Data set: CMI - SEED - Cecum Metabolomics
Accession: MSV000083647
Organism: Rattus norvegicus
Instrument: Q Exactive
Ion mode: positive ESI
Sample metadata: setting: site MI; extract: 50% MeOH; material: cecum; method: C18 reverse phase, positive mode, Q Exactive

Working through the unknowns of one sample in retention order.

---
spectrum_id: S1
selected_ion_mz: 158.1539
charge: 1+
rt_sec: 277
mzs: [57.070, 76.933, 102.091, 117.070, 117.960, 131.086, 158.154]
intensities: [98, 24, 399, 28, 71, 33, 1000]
ion: ["C4H9+", null, "C5H12NO+", null, null, null, "C9H20NO+ precursor"]
Result: C9H20NO+; most likely C9H19NO as [M+H]+. No structure assigned. A better scan would help confirm this. (p = 0.93)

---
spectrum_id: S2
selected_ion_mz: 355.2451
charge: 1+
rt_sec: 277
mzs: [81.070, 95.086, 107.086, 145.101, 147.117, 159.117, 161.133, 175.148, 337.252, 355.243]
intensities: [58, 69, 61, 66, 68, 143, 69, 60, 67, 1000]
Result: Fragments with one fitting formula: 161.133 C12H17+, 159.117 C12H15+, 147.117 C11H15+, 145.101 C11H13+, 107.086 C8H11+, 95.086 C7H11+, 81.070 C6H9+. Tentative formulas, best first: C24H35S+ (94% of fragment height). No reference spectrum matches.

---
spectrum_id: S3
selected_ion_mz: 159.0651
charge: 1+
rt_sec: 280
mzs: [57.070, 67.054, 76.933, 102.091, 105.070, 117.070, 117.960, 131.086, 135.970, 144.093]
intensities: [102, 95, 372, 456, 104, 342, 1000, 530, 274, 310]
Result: Reads as inorganic or metal-containing ion. A better scan would help confirm this. (p = 0.78)

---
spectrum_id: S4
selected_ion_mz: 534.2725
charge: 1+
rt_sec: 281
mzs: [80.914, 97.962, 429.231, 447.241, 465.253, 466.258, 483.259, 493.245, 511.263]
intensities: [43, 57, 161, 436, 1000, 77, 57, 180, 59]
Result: Tentative formulas, best first: C25H44NO9S+ (81% of fragment height). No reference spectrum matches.

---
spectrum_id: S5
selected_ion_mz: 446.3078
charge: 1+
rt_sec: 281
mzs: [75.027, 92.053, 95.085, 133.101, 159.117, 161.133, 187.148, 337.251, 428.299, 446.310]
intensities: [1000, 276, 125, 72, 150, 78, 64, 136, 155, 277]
ion: ["C3H7S+", "C3H10NS+", "C7H11+", "C10H13+", "C12H15+", "C12H17+", "C14H19+", "C24H33O+", "C27H42NOS+", "C27H44NO2S+ precursor"]
Result: Best ion formula, uncertain: C27H44NO2S+. (p = 0.72).
Possible structures (probability): CSCCNC(=O)CCC(C)C1CCC2C3C(O)C(O)C4CC(O)CCC4(C)C3CCC12C as [M+H-2H2O]+: 17%; CSCCNC(=O)CCC(C)C1CCC2C3C(O)CC4CC(=O)CCC4(C)C3CCC12C as [M+H-H2O]+ (in silico): 6%; none of these: 77%

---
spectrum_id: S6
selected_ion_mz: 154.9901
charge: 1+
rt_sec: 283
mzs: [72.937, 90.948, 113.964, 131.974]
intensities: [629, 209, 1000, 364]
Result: Reads as inorganic or metal-containing ion. (p = 0.80)

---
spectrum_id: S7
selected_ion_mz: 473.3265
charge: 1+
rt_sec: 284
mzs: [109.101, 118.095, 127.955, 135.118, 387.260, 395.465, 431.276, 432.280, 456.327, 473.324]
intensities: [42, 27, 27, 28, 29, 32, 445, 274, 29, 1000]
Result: Ion formula C29H45O5+; adduct and structure open. A better scan would help confirm this.

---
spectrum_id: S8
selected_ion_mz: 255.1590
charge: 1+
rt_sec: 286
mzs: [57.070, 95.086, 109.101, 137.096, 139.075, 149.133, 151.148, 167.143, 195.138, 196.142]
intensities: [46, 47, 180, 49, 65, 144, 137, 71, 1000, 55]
ion: ["C4H9+", "C7H11+", "C8H13+", "C9H13O+", "C8H11O2+", "C11H17+", "C11H19+", "C11H19O+", "C12H19O2+", null]
Result: C14H23O4+; most likely C14H22O4 as [M+H]+. No structure assigned. (p = 0.89)

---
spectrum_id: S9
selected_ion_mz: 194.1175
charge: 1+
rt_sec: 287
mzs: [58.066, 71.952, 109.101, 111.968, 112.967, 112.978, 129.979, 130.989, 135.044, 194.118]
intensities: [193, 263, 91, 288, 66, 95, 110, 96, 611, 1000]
ion: ["C3H8N+", null, "C8H13+", null, null, null, null, null, "C8H7O2+", "C11H16NO2+ precursor"]
Result: C11H16NO2+; most likely C11H16NO2 as [M]+. No structure assigned. (p = 0.79).
Possible structures for C11H16NO2 [M]+ (probability): (4-carboxyphenyl)methyl-trimethylazanium, C[N+](C)(C)Cc1ccc(C(=O)O)cc1: 48%; (3-carboxyphenyl)methyl-trimethylazanium, C[N+](C)(C)Cc1cccc(C(=O)O)c1: 3%; none of these: 49%

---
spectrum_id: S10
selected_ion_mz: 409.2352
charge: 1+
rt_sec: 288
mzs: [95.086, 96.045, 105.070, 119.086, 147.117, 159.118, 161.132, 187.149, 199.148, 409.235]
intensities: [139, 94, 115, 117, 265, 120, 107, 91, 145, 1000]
ion: ["C7H11+", null, "C8H9+", "C9H11+", "C11H15+", "C12H15+", "C12H17+", null, "C15H19+", "C24H34NaO4+ precursor"]
Result: Likely Bufalin, CC12CCC(O)CC1CCC1C2CCC2(C)C(c3ccc(=O)oc3)CCC12O (C24H34O4, [M+Na]+). Likely class: Steroids and steroid derivatives. (p = 0.84).
Possible structures for C24H34O4 [M+Na]+ (probability): Bufalin, CC12CCC(O)CC1CCC1C2CCC2(C)C(c3ccc(=O)oc3)CCC12O: 84%; none of these: 16%

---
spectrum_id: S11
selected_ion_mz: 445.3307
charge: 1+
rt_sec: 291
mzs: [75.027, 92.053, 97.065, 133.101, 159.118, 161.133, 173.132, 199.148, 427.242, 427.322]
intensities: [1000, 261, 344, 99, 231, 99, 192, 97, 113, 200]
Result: Mass differences fit H2O to 427.322. Fragments with one fitting formula: 173.132 C13H17+, 133.101 C10H13+, 97.065 C6H9O+. Formula: undetermined. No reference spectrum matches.

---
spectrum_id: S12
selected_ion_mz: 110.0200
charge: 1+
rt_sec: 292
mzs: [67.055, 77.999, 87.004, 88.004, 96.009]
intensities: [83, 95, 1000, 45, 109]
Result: Reads as magnesium adduct ion (MgC2H4N3O+). A better scan would help confirm this. (p = 0.90)

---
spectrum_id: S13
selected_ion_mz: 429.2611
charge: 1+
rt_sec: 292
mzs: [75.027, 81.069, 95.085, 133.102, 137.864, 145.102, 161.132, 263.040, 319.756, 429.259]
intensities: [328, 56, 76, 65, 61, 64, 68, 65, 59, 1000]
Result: Best ion formula, uncertain: C24H38NaO5+. A better scan would help confirm this.

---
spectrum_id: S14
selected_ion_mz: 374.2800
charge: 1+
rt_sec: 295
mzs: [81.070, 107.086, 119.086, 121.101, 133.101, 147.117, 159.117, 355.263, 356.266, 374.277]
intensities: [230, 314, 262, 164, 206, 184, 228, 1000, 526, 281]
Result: Fragments with one fitting formula: 159.117 C12H15+, 147.117 C11H15+, 133.101 C10H13+, 121.101 C9H13+, 119.086 C9H11+, 107.086 C8H11+, 81.070 C6H9+. Formula: undetermined. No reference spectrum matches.

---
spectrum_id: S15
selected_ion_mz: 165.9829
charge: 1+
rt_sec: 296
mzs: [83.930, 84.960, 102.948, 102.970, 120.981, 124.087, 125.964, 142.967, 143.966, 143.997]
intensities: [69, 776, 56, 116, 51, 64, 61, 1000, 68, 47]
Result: Reads as inorganic or metal-containing ion. (p = 0.80)

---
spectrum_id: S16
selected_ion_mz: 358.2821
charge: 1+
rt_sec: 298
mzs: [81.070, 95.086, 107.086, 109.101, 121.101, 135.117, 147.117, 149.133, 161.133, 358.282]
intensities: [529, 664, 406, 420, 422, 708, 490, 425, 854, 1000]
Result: Tentatively ChenoDeoxyCholic acid, CC(CCC(=O)O)C1CCC2C3C(O)CC4CC(O)CCC4(C)C3CCC12C or a related isomer (C24H40O4, [M+H-2H2O]+). Likely class: Steroids and steroid derivatives. What was isolated is the M+1 isotope of that ion. (p = 0.61)

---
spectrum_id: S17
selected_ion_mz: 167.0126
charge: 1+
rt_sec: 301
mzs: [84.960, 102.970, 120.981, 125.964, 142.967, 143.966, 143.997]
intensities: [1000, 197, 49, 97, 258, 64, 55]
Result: Reads as inorganic or metal-containing ion. (p = 0.80)

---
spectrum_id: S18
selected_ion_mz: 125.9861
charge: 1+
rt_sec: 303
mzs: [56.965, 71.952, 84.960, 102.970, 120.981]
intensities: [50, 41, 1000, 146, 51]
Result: Reads as calcium adduct ion (CaC3H4NO2+). (p = 0.65)

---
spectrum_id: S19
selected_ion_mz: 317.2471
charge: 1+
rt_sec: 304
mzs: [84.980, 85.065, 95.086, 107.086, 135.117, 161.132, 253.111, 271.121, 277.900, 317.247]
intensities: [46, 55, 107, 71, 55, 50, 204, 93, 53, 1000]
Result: C21H33O2+; most likely C21H32O2 as [M+H]+. No structure assigned.

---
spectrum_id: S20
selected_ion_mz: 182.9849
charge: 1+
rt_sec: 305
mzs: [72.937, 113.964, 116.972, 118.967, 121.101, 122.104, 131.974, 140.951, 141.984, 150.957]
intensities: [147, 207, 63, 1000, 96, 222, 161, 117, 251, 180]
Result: Reads as inorganic or metal-containing ion. (p = 0.80)

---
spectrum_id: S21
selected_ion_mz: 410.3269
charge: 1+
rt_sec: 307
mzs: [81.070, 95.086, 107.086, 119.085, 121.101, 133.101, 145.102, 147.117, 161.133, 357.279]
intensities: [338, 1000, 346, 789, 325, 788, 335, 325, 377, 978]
ion: ["C6H9+", "C7H11+", "C8H11+", "C9H11+", "C9H13+", "C10H13+", "C11H13+", "C11H15+", "C12H17+", "C24H37O2+"]
Result: C24H44NO4+; most likely C24H40O4 as [M+NH4]+. No structure assigned. (p = 0.82).
Possible structures for C24H40O4 [M+NH4]+ (probability): CC(CC(=O)O)C1CCC2C3C(CCC12C)C1(C)CCC(O)CC1CC3(C)O: 9%; CC(CCC(=O)O)C1CCC2C1C(C)CC1C2C(O)CC2CC(O)CCC21C: 6%; CCCCC(C)CC(O)C=CC1C(O)CC2C=C(C(C)CCCC(=O)O)CC21: 4%; CC(CCC(=O)O)C1CCC2C3CCC4CC(O)CCC4(C)C3C(O)CC12C: 4%; CCCCCC=CCC(O)C=CC=CC1CCCCC1C(O)CCCC(=O)O: 3%; none of these: 74%

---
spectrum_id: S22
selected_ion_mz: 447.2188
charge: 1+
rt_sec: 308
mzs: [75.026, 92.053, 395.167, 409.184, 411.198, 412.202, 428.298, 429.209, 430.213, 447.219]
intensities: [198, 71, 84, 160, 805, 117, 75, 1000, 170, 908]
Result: Best ion formula, uncertain: C28H31O5+. Possibly formed in the source.

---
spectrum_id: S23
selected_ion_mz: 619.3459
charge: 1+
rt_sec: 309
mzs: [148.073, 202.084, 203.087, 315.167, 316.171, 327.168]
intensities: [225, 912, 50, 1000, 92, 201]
ion: ["C7H11NNaO+", "C10H13NNaO2+", null, null, null, null]
Result: Likely Stercobilinogen, CCC1C(=O)NC(Cc2[nH]c(Cc3[nH]c(CC4NC(=O)C(C)C4CC)c(C)c3CCC(=O)O)c(CCC(=O)O)c2C)C1C (C33H48N4O6, [M+Na]+). (p = 0.77).
Possible structures for C33H48N4O6 [M+Na]+ (probability): Stercobilinogen, CCC1C(=O)NC(Cc2[nH]c(Cc3[nH]c(CC4NC(=O)C(C)C4CC)c(C)c3CCC(=O)O)c(CCC(=O)O)c2C)C1C: 77%; none of these: 23%

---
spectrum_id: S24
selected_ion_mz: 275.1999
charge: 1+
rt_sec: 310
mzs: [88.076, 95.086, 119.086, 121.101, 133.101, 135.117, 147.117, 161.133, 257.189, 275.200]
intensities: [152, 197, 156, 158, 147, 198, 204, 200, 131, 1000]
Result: Mass differences fit H2O to 257.189. Fragments with one fitting formula: 161.133 C12H17+, 147.117 C11H15+, 135.117 C10H15+, 133.101 C10H13+, 121.101 C9H13+, 119.086 C9H11+, 95.086 C7H11+. Formula: undetermined. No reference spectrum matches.

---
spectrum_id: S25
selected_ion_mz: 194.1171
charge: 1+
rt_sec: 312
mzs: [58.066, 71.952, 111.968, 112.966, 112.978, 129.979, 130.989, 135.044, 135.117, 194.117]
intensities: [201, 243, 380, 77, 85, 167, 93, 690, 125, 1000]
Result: C11H16NO2+; most likely C11H16NO2 as [M]+. No structure assigned.

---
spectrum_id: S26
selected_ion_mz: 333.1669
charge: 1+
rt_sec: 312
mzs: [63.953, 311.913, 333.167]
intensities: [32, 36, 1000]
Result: Best ion formula, uncertain: C17H26NaO5+. A better scan would help confirm this.

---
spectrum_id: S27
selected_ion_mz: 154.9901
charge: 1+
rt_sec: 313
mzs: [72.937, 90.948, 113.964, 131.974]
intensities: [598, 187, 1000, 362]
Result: Reads as inorganic or metal-containing ion. (p = 0.80)

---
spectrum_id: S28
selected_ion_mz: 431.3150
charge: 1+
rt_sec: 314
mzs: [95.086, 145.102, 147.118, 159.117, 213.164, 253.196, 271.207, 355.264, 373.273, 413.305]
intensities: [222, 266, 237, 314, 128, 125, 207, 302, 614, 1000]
ion: ["C7H11+", "C11H13+", "C11H15+", "C12H15+", "C16H21+", "C19H25+", "C19H27O+", "C24H35O2+", "C24H37O3+", "C27H41O3+"]
Result: Tentatively CC(CCC(=O)OCCCO)C1CCC2C3C(O)C(O)C4CC(O)CCC4(C)C3CCC12C or a related isomer (C27H46O6, [M+H-2H2O]+). Likely class: Steroids and steroid derivatives. (p = 0.56).
Possible structures for C27H46O6 [M+H-2H2O]+ (probability): CC(CCC(=O)OCCCO)C1CCC2C3C(O)C(O)C4CC(O)CCC4(C)C3CCC12C: 13%; none of these: 87%

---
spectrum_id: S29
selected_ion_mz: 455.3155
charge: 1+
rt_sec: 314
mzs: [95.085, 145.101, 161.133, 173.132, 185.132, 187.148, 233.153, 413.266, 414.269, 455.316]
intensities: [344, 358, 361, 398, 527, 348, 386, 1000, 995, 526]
ion: ["C7H11+", "C11H13+", "C12H17+", "C13H17+", "C14H17+", "C14H19+", "C15H21O2+", null, null, "C29H43O4+ precursor"]
Result: Ion formula C29H43O4+; adduct and structure open. A better scan would help confirm this. (p = 0.98)

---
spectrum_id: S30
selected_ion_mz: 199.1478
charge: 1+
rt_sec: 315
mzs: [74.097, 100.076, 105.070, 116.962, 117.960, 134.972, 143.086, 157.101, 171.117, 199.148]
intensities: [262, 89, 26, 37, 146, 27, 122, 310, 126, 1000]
ion: [null, null, "C8H9+", null, null, null, "C11H11+", "C12H13+", "C13H15+", "C15H19+ precursor"]
Result: Best ion formula, uncertain: C15H19+. Possibly formed in the source. (p = 0.64)

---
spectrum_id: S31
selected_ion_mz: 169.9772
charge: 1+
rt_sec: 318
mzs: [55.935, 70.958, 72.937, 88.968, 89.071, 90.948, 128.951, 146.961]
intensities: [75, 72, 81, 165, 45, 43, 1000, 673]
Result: Reads as inorganic or metal-containing ion. (p = 0.80)

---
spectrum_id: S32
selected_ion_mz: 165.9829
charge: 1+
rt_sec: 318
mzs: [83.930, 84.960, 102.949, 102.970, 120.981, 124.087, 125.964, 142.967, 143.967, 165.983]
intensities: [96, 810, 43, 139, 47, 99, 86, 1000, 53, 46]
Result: Reads as inorganic or metal-containing ion. (p = 0.80)

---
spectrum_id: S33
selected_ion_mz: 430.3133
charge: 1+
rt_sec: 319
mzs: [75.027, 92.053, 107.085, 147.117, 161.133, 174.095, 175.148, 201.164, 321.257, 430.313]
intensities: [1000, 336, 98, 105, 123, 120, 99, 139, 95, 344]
ion: ["C3H7S+", "C3H10NS+", "C8H11+", "C11H15+", "C12H17+", "C8H16NOS+", "C13H19+", "C15H21+", "C24H33+", "C27H44NOS+ precursor"]
Result: Best ion formula, uncertain: C27H44NOS+. Possibly formed in the source. (p = 0.67)

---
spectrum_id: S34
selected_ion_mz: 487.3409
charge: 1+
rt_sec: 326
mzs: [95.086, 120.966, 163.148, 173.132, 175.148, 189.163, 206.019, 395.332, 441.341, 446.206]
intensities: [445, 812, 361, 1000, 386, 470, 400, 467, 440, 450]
ion: ["C7H11+", null, "C12H19+", "C13H17+", "C13H19+", "C14H21+", null, "C28H43O+", null, null]
Result: Best ion formula, uncertain: C30H47O5+. (p = 0.70)
